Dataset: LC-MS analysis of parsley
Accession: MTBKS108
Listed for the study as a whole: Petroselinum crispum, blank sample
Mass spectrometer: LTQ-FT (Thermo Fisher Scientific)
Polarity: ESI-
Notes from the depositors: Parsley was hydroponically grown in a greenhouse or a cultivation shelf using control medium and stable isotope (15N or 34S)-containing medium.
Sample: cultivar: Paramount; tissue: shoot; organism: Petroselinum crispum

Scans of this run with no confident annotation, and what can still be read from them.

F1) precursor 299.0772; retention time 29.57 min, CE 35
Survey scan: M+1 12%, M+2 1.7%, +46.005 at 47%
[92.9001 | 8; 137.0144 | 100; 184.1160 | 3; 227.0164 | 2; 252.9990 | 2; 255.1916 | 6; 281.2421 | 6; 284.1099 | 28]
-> Composition C13H15O8-; not identified further. This scan alone may not settle the call. Much of the strong signal is not assigned to this ion.

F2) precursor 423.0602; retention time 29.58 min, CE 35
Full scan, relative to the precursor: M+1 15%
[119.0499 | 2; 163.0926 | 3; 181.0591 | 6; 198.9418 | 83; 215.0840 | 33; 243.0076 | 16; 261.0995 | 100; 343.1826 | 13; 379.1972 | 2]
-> Composition C15H19O12S-; not identified further. This scan alone may not settle the call. Much of the strong signal is not assigned to this ion.

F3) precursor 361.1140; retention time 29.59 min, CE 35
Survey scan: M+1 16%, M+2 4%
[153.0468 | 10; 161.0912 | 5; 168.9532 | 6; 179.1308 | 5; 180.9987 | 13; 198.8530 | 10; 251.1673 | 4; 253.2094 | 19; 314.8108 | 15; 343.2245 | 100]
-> Composition C15H21O10-; not identified further. This scan alone may not settle the call. Much of the strong signal is not assigned to this ion.
